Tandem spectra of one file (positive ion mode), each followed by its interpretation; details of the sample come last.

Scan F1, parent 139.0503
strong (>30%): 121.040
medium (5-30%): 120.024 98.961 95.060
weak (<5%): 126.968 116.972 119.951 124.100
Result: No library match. No formula scored well. Low-mass fragments fit 95.060 C5H7N2+. Retention 412 s.

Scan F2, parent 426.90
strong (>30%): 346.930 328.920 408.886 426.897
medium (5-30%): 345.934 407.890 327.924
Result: Likely inorganic or metal-containing ion. (p = 0.80). Retention 335 s.

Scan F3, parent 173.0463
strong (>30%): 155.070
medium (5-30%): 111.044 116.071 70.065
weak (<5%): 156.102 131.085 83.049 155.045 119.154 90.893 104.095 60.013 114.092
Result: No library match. No formula scored well. Low-mass fragments fit 70.065 C4H8N+. Retention 333 s.

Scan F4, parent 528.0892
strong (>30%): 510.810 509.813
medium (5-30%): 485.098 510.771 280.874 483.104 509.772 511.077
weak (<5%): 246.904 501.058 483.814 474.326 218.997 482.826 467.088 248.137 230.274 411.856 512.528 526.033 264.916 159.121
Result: Likely inorganic or metal-containing ion. (p = 0.80). Retention 388 s.

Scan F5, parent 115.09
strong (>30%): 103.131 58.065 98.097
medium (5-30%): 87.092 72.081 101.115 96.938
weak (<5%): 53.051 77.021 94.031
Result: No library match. No formula scored well. Retention 409 s.

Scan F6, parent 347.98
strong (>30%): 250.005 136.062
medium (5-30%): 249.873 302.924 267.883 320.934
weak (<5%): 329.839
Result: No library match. No formula scored well. Retention 353 s.

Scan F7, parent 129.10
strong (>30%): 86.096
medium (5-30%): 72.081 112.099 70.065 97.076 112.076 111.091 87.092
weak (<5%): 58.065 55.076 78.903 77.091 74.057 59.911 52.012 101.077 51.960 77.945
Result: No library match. No formula scored well. Low-mass fragments fit 111.091 C6H11N2+, 87.092 C4H11N2+. Retention 387 s.

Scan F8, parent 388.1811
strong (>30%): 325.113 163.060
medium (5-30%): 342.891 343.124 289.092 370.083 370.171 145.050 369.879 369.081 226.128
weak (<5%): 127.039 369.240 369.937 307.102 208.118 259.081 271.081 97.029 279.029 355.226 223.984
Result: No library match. No formula scored well. Retention 386 s.

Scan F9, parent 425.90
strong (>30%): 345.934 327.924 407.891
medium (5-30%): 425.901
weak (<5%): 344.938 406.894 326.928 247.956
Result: Likely inorganic or metal-containing ion. (p = 0.80). Retention 330 s.

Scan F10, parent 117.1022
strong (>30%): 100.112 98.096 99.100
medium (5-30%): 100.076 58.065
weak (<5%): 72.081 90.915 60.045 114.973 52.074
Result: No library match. No formula scored well. Low-mass fragments fit 58.065 C3H8N+. Retention 408 s.

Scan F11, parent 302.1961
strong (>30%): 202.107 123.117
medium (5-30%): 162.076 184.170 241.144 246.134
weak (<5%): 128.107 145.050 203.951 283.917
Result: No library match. No formula scored well. Low-mass fragments fit 123.117 C9H15+. Retention 377 s.

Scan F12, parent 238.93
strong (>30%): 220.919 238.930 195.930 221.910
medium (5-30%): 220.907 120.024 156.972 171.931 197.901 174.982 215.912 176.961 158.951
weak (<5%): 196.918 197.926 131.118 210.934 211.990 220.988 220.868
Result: Likely inorganic or metal-containing ion. (p = 0.80). Retention 433 s.

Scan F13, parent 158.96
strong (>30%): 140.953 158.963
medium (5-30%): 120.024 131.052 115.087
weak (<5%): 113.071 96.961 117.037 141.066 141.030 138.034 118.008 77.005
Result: Likely inorganic or metal-containing ion. This scan alone may not settle the call. (p = 0.76). Retention 430 s.

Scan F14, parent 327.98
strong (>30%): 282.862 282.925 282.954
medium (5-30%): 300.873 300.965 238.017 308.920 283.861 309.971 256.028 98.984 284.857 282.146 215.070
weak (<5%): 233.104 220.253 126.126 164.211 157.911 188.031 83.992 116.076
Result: Likely inorganic or metal-containing ion. (p = 0.80). Retention 399 s.

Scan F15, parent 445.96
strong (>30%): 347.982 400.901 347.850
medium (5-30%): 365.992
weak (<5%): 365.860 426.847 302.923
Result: Likely inorganic or metal-containing ion. (p = 0.80). Retention 350 s.

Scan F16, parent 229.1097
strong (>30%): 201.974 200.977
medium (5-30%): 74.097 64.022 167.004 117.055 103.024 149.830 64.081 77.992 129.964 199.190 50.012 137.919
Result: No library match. No formula scored well. Low-mass fragments fit 74.097 C4H12N+. Retention 391 s.

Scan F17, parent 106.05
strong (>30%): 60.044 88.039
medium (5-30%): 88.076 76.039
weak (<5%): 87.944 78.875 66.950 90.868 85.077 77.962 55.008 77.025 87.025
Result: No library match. No formula scored well. Low-mass fragments fit 88.039 C3H6NO2+, 76.039 C2H6NO2+, 60.044 C2H6NO+. Retention 425 s.

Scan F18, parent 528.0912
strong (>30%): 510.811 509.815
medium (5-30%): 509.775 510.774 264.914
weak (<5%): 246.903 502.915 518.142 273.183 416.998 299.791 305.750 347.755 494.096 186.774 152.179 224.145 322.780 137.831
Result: Likely inorganic or metal-containing ion. (p = 0.80). Retention 352 s.

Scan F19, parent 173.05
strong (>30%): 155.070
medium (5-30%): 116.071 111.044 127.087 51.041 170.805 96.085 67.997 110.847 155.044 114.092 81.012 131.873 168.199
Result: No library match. No formula scored well. Retention 336 s.

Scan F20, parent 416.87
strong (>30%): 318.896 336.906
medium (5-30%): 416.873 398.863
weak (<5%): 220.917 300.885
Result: Likely inorganic or metal-containing ion. (p = 0.80). Retention 433 s.

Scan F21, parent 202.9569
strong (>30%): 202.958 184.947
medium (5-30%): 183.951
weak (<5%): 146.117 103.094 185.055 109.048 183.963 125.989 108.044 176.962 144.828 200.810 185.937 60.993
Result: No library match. No formula scored well. Retention 331 s.

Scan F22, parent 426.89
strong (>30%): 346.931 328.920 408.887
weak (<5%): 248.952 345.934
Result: Likely inorganic or metal-containing ion. (p = 0.80). Retention 328 s.

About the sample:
Source given for the study: environmental samples
Mass spectrometer: LTQ Orbitrap Velos Pro
Preparation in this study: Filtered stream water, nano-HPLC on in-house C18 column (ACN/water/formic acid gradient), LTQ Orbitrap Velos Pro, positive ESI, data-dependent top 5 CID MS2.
Microcosm type: abiotic
Time: day 14
Material: stream water
Treatment: DBNPA biocide
Health: hydraulic fracturing impacted
Setting: Alex Branch stream
Study: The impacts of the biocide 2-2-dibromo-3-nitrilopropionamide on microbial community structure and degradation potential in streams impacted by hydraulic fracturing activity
